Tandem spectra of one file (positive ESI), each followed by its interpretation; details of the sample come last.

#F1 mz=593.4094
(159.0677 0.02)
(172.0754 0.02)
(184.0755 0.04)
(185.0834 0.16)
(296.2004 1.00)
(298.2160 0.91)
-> Candidate ion formulas, none certain: C40H53N2O2+ (score 0.28, explains 96%). Observed at 4.8 min.

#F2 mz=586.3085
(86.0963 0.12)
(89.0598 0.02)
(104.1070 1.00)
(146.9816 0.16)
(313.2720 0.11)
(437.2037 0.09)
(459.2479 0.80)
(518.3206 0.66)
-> Fragments with one fitting formula: 104.1070 C5H14NO+, 86.0963 C5H12N+. Possible markers: 104.1070 (choline). Observed at 5.0 min.

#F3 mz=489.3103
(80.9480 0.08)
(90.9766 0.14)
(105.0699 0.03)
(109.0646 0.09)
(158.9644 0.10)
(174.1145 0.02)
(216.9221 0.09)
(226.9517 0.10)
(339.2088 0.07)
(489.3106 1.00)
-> Fragments with one fitting formula: 105.0699 C8H9+. Observed at 5.0 min.

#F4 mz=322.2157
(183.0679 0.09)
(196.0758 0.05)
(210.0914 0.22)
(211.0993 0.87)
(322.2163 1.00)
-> C22H28NO+; most likely C22H27NO as [M+H]+. No structure assigned. (p = 0.83). Observed at 5.2 min.
Peak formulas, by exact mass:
  183.0679 = C12H9NO+•
  196.0758 = C13H10NO+
  210.0914 = C14H12NO+
  211.0993 = C14H13NO+•
  322.2163 = C22H28NO+ precursor

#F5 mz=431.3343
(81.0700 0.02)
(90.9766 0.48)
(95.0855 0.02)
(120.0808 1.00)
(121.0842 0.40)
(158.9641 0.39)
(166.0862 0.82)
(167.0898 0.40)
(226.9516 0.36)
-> Ion formula probably C27H44NO3+. What was isolated is the M+1 isotope of that ion. Observed at 6.7 min.

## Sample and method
Organism or sample type: Homo sapiens
Instrument: Q Exactive
Preparation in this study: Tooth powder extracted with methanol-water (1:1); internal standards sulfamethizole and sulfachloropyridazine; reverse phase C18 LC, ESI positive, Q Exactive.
Sample: extract: methanol-water (1:1); method: C18 reverse phase, ESI positive, Q Exactive; clinical group: no disease reported; material: tooth powder
Dataset: phase2 1000 teeth
